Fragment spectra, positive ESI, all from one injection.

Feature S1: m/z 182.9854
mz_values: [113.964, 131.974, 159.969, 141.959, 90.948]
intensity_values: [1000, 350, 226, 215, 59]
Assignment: Likely inorganic or metal-containing ion. (p = 0.80). tR 3.7 min.

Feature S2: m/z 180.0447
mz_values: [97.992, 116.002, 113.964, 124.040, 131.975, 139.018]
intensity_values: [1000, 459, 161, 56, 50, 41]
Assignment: Likely calcium adduct ion: CaC6H10N3O+. (p = 0.79). tR 3.7 min.

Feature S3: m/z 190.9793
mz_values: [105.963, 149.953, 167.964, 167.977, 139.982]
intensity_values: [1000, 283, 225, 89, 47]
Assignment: Likely inorganic or metal-containing ion. (p = 0.80). tR 3.7 min.

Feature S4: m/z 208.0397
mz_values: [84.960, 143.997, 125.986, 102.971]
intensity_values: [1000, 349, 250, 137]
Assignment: Likely calcium adduct ion: CaC7H10N3O2+. (p = 0.80). tR 3.8 min.

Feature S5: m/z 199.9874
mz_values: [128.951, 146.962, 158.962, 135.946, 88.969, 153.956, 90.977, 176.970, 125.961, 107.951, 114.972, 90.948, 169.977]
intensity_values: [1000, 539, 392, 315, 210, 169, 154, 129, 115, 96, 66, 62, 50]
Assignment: Likely inorganic or metal-containing ion. (p = 0.80). tR 3.8 min.

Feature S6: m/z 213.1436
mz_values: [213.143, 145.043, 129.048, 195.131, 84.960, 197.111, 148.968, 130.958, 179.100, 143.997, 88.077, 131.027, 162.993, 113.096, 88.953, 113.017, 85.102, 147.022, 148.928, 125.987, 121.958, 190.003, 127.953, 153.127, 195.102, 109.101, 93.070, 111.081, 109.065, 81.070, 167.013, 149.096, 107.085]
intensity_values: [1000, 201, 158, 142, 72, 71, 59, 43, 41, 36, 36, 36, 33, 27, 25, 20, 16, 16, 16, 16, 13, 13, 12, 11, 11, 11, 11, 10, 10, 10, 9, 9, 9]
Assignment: Formula: undetermined. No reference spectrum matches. tR 3.8 min.

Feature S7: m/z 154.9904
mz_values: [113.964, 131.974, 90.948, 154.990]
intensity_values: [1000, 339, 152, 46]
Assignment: Likely iron adduct ion: FeC4H7N2O+. (p = 0.92). tR 3.8 min.

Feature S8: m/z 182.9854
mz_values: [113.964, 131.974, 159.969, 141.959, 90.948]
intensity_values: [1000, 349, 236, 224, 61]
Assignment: Likely inorganic or metal-containing ion. (p = 0.80). tR 3.8 min.

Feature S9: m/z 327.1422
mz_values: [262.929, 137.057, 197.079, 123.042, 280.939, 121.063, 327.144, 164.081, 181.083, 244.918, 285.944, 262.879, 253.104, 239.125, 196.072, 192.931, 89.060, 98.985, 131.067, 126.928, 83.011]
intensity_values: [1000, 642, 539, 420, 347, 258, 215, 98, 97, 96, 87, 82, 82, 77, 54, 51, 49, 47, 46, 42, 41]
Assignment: C14H24NaO7+; most likely C14H24O7 as [M+Na]+. No structure assigned. This scan alone may not settle the call. (p = 0.81). tR 3.8 min.

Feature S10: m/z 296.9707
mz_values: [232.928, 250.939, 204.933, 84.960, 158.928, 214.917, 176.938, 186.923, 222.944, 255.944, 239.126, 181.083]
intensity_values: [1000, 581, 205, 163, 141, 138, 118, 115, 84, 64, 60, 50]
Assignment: Likely inorganic or metal-containing ion. (p = 0.80). tR 3.9 min.

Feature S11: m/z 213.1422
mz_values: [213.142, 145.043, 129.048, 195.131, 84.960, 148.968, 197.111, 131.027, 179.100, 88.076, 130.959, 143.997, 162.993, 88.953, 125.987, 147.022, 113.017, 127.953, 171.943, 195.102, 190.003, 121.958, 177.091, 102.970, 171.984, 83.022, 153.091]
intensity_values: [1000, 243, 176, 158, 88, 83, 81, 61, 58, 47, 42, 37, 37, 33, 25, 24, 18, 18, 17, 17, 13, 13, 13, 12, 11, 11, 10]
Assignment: Losses from the precursor: H2O to 195.131. Formula: undetermined. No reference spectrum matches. tR 3.9 min.

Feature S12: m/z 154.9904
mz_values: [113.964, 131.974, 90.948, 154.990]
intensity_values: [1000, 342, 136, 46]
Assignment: Likely inorganic or metal-containing ion. (p = 0.80). tR 3.9 min.

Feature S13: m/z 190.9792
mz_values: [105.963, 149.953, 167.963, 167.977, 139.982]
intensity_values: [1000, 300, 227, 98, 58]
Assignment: Likely inorganic or metal-containing ion. (p = 0.80). tR 3.9 min.

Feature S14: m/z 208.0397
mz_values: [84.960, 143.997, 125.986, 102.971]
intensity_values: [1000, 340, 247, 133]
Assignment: Likely calcium adduct ion: CaC7H10N3O2+. (p = 0.80). tR 3.9 min.

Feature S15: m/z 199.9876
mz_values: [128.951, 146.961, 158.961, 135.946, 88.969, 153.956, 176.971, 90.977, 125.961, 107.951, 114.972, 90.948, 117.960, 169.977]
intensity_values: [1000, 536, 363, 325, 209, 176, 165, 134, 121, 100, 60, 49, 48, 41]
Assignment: Likely inorganic or metal-containing ion. (p = 0.80). tR 3.9 min.

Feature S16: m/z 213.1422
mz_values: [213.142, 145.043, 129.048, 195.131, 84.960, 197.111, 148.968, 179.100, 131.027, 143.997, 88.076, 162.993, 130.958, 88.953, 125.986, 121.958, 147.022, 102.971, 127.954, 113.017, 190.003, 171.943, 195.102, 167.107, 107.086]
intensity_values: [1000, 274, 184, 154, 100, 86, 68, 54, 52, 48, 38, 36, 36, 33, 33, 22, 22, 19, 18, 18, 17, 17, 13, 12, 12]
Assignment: Losses from the precursor: H2O to 195.131. Formula: undetermined. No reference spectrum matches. tR 4.0 min.

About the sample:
MS platform: Q Exactive
Study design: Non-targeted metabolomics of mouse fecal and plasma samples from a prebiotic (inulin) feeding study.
This injection: run type: blank
Data set: Plasma and Fecal Samples
MassIVE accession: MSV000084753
